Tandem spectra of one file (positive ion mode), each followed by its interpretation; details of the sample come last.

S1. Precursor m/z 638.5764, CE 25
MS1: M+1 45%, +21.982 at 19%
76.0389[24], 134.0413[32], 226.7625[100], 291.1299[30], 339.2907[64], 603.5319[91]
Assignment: Ion formula probably C39H76NO5+. This scan alone may not settle the call. Observed at 691 s.

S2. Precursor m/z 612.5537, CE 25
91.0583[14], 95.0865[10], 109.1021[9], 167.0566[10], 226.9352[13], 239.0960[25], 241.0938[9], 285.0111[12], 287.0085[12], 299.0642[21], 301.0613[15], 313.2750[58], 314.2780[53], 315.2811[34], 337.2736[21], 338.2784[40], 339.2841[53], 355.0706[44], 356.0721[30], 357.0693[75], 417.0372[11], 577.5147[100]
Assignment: Fragments with one fitting formula: 109.1021 C8H13+, 95.0865 C7H11+. Observed at 691 s.

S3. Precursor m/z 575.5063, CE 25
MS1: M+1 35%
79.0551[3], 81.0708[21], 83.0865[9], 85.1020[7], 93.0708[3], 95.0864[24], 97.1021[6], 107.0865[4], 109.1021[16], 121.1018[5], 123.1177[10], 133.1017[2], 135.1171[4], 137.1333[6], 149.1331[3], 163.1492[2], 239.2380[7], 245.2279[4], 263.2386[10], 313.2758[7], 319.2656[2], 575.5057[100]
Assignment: Ion formula C37H67O4+; adduct and structure open. Likely class: Glycerolipids. This scan alone may not settle the call. Estimated probability 0.97. Observed at 692 s.
Fragment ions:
- 575.5057 precursor
- 319.2656 C21H35O2+
- 313.2758 C19H37O3+
- 263.2386 C18H31O+
- 245.2279 C18H29+
- 239.2380 C16H31O+
- 163.1492 C12H19+
- 149.1331 C11H17+
- 137.1333 C10H17+
- 135.1171 C10H15+
- 133.1017 C10H13+
- 123.1177 C9H15+
- 121.1018 C9H13+
- 109.1021 C8H13+
- 107.0865 C8H11+
- 97.1021 C7H13+
- 95.0864 C7H11+
- 93.0708 C7H9+
- 85.1020 C6H13+
- 83.0865 C6H11+
- 81.0708 C6H9+
- 79.0551 C6H7+

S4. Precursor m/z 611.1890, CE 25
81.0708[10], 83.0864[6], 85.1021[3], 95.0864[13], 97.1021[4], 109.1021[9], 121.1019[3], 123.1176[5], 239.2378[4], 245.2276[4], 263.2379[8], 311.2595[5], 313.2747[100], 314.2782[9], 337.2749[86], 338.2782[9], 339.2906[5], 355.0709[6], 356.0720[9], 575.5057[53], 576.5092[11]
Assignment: Fragments with one fitting formula: 123.1176 C9H15+, 109.1021 C8H13+, 95.0864 C7H11+, 83.0864 C6H11+, 81.0708 C6H9+. The spectrum may be mixed. Observed at 692 s.

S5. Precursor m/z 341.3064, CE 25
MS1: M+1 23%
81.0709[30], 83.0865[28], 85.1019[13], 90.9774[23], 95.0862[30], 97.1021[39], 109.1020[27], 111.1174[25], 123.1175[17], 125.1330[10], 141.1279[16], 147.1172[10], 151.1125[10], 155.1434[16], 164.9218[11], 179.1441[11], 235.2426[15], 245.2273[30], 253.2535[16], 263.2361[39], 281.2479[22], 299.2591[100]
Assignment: Ion formula probably C21H41O3+. Estimated probability 0.71. Observed at 694 s.
Possible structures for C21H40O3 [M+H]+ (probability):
- propyl 8-(3-octyloxiran-2-yl)octanoate, CCCCCCCCC1OC1CCCCCCCC(=O)OCCC: 0.09
- propan-2-yl 8-(3-octyloxiran-2-yl)octanoate, CCCCCCCCC1OC1CCCCCCCC(=O)OC(C)C: 0.05
- not listed: 0.86
Fragment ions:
- 179.1441 C12H19O+
- 155.1434 C10H19O+
- 151.1125 C10H15O+
- 147.1172 C11H15+
- 141.1279 C9H17O+
- 125.1330 C9H17+
- 123.1175 C9H15+
- 111.1174 C8H15+
- 109.1020 C8H13+
- 97.1021 C7H13+
- 95.0862 C7H11+
- 85.1019 C6H13+
- 83.0865 C6H11+
- 81.0709 C6H9+

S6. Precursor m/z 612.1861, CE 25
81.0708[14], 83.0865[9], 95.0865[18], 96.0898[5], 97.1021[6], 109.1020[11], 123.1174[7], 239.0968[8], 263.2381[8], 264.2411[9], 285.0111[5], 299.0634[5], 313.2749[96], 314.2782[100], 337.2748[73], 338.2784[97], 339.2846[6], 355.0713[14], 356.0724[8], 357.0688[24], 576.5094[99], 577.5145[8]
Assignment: Fragments with one fitting formula: 123.1174 C9H15+, 109.1020 C8H13+, 97.1021 C7H13+, 95.0865 C7H11+, 83.0865 C6H11+, 81.0708 C6H9+. The spectrum may be mixed. Observed at 694 s.

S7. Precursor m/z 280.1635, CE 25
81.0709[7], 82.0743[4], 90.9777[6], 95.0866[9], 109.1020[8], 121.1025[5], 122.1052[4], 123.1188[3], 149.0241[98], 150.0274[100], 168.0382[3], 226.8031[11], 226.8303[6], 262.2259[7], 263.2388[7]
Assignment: Ion formula C16H23O4+; adduct and structure open. The selected precursor is its M+1 isotope peak. The spectrum may be mixed. Observed at 695 s.

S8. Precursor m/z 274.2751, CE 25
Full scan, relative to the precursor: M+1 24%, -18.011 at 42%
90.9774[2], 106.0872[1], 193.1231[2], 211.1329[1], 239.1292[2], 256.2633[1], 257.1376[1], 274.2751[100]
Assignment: Ion formula probably C16H36NO2+. This scan alone may not settle the call. Observed at 696 s.

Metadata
Organism: Mus musculus
MS platform: Thermo Q Exactive Plus Orbitrap
Genotype: wild type
Method: positive mode, reversed phase C18
Material: liver
Time: 16 weeks
Treatment: high-fat diet
Sample: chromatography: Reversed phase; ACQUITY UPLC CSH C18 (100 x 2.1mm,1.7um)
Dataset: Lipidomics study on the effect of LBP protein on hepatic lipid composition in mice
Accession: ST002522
